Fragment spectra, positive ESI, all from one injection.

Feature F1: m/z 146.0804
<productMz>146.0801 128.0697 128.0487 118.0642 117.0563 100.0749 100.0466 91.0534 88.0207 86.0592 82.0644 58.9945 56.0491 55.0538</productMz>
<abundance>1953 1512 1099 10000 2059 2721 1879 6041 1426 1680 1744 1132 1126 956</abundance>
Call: Ion formula probably C6H12NO3+. RT 7.3 min.

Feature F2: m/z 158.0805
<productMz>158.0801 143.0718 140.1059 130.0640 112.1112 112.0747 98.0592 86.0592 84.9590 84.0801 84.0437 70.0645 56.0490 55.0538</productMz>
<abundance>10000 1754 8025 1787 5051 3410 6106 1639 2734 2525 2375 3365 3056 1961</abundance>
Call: Likely formula C7H11NO3 ([M+H]+, ion C7H12NO3+). Estimated probability 0.76. RT 7.3 min.
Fragment ions: 55.0538 C4H7+ | 56.0490 C3H6N+ | 70.0645 C4H8N+ (C3H4O3 lost) | 84.0437 C4H6NO+ (C3H6O2 lost) | 84.0801 C5H10N+ (C2H2O3 lost) | 86.0592 C4H8NO+ (C3H4O2 lost) | 98.0592 C5H8NO+ (C2H4O2 lost) | 112.0747 C6H10NO+ (CH2O2 lost) | 158.0801 C7H12NO3+ (precursor)

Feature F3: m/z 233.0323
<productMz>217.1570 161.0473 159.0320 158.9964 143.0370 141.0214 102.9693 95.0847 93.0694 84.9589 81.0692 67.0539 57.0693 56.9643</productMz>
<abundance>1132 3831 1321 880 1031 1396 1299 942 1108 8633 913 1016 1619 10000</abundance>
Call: Reads as calcium adduct ion (CaC7H13O6+). Estimated probability 0.51. RT 7.3 min.

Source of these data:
Source: Homo sapiens
Instrument: Orbitrap Fusion Lumos
Group: suite 2 material A
Method: C18 HSS T3, positive mode
Extract: cold ethanol protein precipitation
Material: plasma (NIST RM 8231 suite)
Project: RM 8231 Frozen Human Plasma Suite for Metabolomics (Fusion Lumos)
